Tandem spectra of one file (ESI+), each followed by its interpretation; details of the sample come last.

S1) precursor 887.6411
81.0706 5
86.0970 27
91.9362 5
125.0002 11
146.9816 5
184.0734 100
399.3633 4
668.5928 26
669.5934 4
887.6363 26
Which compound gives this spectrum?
Small ions: 86.0970 C5H12N+, 81.0706 C6H9+. No formula scored well. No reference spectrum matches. Observed at 550 s.

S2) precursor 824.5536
59.0612 7
60.0816 2
81.0704 2
86.0971 29 C5H12N+
125.0000 13
162.9561 4 C2H5KO4P+
184.0735 100
185.0777 5
765.4779 4
What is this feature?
Probably PC 36:2, C44H84NO8P, as [M+K]+. This ion alone may not settle the call. (p = 0.79). Observed at 550 s.

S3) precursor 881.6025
86.0971 18 C5H12N+
125.0001 10 C2H6O4P+
184.0735 100
185.0769 4
218.1542 3
Identity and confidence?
A weak lead: PC 40:7;O2, C48H82NO10P, [M+NH4]+. (p = 0.58). Observed at 552 s.

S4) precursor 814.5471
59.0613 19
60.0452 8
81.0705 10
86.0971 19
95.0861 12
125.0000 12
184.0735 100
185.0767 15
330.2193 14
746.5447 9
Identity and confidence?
Small ions: 95.0861 C7H11+, 86.0971 C5H12N+, 81.0705 C6H9+, 60.0452 C2H6NO+, 59.0613 C2H7N2+. No formula scored well. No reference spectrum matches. Observed at 554 s.

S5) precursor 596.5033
59.0612 25
81.0706 20 C6H9+
95.0860 14 C7H11+
135.1173 11 C10H15+
147.1172 15 C11H15+
161.1330 14 C12H17+
183.1020 11 C10H15O3+
369.3519 100 C27H45+
370.3552 20
596.5010 14 C39H66NO3+ precursor
Annotation?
Ion formula probably C39H66NO3+. This ion alone may not settle the call. (p = 0.52). Observed at 556 s.

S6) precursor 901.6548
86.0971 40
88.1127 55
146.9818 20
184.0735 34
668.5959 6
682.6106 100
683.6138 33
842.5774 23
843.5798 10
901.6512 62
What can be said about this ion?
Small ions: 88.1127 C5H14N+, 86.0971 C5H12N+. No formula scored well. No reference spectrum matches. Observed at 558 s.

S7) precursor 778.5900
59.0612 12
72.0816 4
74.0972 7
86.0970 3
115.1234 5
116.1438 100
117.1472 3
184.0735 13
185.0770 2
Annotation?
Small ions: 116.1438 C7H18N+, 74.0972 C4H12N+, 59.0612 C2H7N2+. No formula scored well. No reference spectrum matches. Observed at 559 s.

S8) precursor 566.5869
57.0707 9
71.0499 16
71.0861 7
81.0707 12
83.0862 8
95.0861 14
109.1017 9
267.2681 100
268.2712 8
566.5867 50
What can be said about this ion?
Formula candidates: C37H76NO2+ 0.83. The first would be C37H75NO2 as [M+H]+. Assuming C37H76NO2+: fragments: 267.2681 C18H35O+, 109.1017 C8H13+, 95.0861 C7H11+, 83.0862 C6H11+, 81.0707 C6H9+, 71.0861 C5H11+, 71.0499 C4H7O+, 57.0707 C4H9+. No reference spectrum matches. Observed at 560 s.

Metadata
Organism: Homo sapiens
Material: plasma
Extract: chloroform/methanol (2:1)
Data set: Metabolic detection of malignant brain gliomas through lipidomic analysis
Tags: Malignant brain gliomas, Lipidomics
